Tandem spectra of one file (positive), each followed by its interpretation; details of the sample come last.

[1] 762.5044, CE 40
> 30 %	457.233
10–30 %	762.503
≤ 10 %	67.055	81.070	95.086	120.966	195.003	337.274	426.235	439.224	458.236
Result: Tentatively LNAPE 18:2/N-18:2, CCCCCC=CCC=CCCCCCCCC(=O)NCCOP(=O)(O)OCC(O)COC(=O)CCCCCCCC=CCC=CCCCCC or a related isomer (C41H74NO8P, [M+Na]+). Likely class: Glycerophospholipids. Retention 7.7 min.
Assigned peaks: 67.055: C5H7+; 81.070: C6H9+; 95.086: C7H11+; 195.003: C3H9NaO6P+; 337.274: C21H37O3+; 457.233: C21H39NaO7P+; 762.503: C41H74NNaO8P+ precursor
Structure candidates for C41H74NO8P [M+Na]+, most likely first: LNAPE 18:2/N-18:2, CCCCCC=CCC=CCCCCCCCC(=O)NCCOP(=O)(O)OCC(O)COC(=O)CCCCCCCC=CCC=CCCCCC 55%; something else 45%

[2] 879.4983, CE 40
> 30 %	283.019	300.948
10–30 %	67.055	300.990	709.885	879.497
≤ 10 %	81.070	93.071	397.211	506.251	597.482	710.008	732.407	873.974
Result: Tentatively the lipid PI 36:5 (C45H77O13P, [M+Na]+). Retention 7.8 min.
Assigned peaks: 67.055: C5H7+; 81.070: C6H9+; 93.071: C7H9+; 283.019: C6H13NaO9P+; 879.497: C45H77NaO13P+ precursor

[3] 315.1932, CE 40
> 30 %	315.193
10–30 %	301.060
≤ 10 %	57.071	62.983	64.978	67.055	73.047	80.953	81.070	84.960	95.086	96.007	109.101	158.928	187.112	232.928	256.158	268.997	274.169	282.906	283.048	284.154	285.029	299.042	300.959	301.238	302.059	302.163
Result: Fragments with one fitting formula: 95.086 C7H11+, 81.070 C6H9+, 67.055 C5H7+. No confident formula. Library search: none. Retention 7.7 min.

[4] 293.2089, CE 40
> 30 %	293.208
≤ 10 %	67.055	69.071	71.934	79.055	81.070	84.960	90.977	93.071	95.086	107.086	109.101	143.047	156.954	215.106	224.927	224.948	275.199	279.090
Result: Precursor loses H2O to 275.199. Fragments with one fitting formula: 109.101 C8H13+, 95.086 C7H11+, 93.071 C7H9+, 81.070 C6H9+, 79.055 C6H7+, 69.071 C5H9+, 67.055 C5H7+. No confident formula. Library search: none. Retention 7.7 min.

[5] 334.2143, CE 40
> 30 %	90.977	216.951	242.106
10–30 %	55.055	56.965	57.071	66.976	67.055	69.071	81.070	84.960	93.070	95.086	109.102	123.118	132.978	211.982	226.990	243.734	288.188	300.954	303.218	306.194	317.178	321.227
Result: Ion formula C18H33KNO2+; adduct and structure open. This ion alone may not settle the call. Retention 7.8 min.

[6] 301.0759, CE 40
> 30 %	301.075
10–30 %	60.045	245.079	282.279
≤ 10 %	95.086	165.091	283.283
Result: Fragments with one fitting formula: 95.086 C7H11+, 60.045 C2H6NO+. No confident formula. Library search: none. The spectrum may be mixed. Retention 7.7 min.

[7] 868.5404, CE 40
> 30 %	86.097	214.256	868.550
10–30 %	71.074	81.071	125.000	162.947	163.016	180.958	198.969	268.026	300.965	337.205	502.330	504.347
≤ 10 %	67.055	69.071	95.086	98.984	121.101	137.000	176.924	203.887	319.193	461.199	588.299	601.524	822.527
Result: Fragments with one fitting formula: 121.101 C9H13+, 95.086 C7H11+, 86.097 C5H12N+, 81.071 C6H9+, 69.071 C5H9+, 67.055 C5H7+. No confident formula. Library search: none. Retention 7.8 min.

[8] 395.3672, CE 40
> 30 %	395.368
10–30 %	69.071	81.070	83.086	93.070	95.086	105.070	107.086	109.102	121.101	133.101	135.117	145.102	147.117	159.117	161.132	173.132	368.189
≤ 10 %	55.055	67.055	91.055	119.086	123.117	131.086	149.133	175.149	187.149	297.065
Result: Fragments with one fitting formula: 159.117 C12H15+, 149.133 C11H17+, 147.117 C11H15+, 145.102 C11H13+, 135.117 C10H15+, 133.101 C10H13+, 131.086 C10H11+, 123.117 C9H15+, 121.101 C9H13+, 119.086 C9H11+, 109.102 C8H13+, 107.086 C8H11+, 105.070 C8H9+, 95.086 C7H11+, 93.070 C7H9+, 91.055 C7H7+, 83.086 C6H11+, 81.070 C6H9+, 69.071 C5H9+, 67.055 C5H7+, 55.055 C4H7+. No confident formula. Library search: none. The spectrum may be mixed. Retention 7.7 min.

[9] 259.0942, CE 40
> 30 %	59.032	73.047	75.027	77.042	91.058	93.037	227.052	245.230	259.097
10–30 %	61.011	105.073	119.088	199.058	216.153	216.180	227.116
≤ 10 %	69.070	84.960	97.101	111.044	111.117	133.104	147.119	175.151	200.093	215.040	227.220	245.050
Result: Fragments with one fitting formula: 111.044 C6H7O2+, 97.101 C7H13+, 69.070 C5H9+. No confident formula. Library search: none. The spectrum may be mixed. Retention 7.7 min.

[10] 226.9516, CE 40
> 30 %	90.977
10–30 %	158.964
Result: Probably not a sample metabolite as such: salt cluster ion, C3HO4F3Na3+. A better scan would help confirm this. Retention 7.7 min.

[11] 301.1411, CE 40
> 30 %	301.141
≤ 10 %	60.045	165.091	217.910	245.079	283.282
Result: Best ion formula, uncertain: C16H22NaO4+. Retention 7.7 min.

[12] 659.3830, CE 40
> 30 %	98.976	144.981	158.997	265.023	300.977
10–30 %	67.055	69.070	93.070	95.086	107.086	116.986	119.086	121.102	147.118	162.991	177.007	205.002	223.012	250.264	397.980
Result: Fragments with one fitting formula: 147.118 C11H15+, 121.102 C9H13+, 119.086 C9H11+, 107.086 C8H11+, 95.086 C7H11+, 93.070 C7H9+, 69.070 C5H9+. No confident formula. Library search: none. Retention 7.8 min.

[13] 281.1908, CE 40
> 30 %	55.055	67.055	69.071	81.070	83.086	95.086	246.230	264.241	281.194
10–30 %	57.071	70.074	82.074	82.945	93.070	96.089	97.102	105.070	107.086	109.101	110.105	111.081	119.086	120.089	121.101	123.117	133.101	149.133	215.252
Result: Fragments with one fitting formula: 149.133 C11H17+, 133.101 C10H13+, 123.117 C9H15+, 121.101 C9H13+, 119.086 C9H11+, 111.081 C7H11O+, 109.101 C8H13+, 107.086 C8H11+, 105.070 C8H9+, 97.102 C7H13+, 95.086 C7H11+, 93.070 C7H9+, 83.086 C6H11+, 81.070 C6H9+, 69.071 C5H9+, 67.055 C5H7+, 57.071 C4H9+, 55.055 C4H7+. No confident formula. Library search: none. The spectrum may be mixed. Retention 7.8 min.

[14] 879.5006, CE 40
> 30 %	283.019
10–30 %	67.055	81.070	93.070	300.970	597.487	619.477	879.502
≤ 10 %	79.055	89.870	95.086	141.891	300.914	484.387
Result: Likely formula C45H77O13P ([M+Na]+, ion C45H77NaO13P+). Likely class: Glycerophospholipids. Retention 7.7 min.
Assigned peaks: 67.055: C5H7+; 79.055: C6H7+; 81.070: C6H9+; 93.070: C7H9+; 95.086: C7H11+; 283.019: C6H13NaO9P+; 619.477: C41H63O4+; 879.502: C45H77NaO13P+ precursor

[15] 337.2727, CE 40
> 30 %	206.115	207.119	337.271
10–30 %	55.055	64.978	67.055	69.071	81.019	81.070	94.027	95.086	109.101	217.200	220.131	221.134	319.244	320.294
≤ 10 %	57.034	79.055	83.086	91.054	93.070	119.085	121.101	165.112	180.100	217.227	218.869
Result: Ion formula C21H37O3+; adduct and structure open. A better scan would help confirm this. The spectrum may be mixed. Retention 7.8 min.

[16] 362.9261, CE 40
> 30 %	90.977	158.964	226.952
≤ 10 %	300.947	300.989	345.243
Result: Reads as inorganic or metal-containing ion. The spectrum may be mixed. Retention 7.7 min.

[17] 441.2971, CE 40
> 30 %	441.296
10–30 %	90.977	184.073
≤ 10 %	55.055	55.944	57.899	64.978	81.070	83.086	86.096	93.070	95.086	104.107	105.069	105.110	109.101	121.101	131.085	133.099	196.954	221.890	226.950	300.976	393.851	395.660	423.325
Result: Fragments with one fitting formula: 131.085 C10H11+, 109.101 C8H13+, 104.107 C5H14NO+, 95.086 C7H11+, 93.070 C7H9+, 86.096 C5H12N+, 83.086 C6H11+, 81.070 C6H9+, 55.055 C4H7+. No confident formula. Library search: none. Retention 7.7 min.

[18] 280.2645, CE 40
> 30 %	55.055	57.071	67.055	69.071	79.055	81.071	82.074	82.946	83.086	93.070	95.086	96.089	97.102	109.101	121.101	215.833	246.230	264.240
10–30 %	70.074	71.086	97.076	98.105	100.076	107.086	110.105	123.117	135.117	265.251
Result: Best ion formula, uncertain: C18H34NO+. Retention 7.7 min.
Assigned peaks: 55.055: C4H7+; 57.071: C4H9+; 67.055: C5H7+; 69.071: C5H9+; 71.086: C5H11+; 79.055: C6H7+; 81.071: C6H9+; 83.086: C6H11+; 93.070: C7H9+; 95.086: C7H11+; 97.102: C7H13+; 100.076: C5H10NO+; 107.086: C8H11+; 109.101: C8H13+; 121.101: C9H13+; 123.117: C9H15+; 135.117: C10H15+

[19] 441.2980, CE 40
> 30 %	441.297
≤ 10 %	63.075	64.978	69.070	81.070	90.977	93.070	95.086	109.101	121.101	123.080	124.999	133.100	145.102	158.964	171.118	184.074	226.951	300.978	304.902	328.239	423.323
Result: Best ion formula, uncertain: C26H42NaO4+. Retention 7.8 min.

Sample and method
Species: Triticum aestivum
Mass spectrometer: Thermo Q Exactive HF-X Orbitrap
Run details: extract: 80% methanol; material: grain; strain: Zhengmai 7698; method: positive polarity, C18; chromatography: Reversed phase; Thermo Hypersil GOLD C18 (100 x 2.1mm, 1.9um); cultivar: ZM7698
Data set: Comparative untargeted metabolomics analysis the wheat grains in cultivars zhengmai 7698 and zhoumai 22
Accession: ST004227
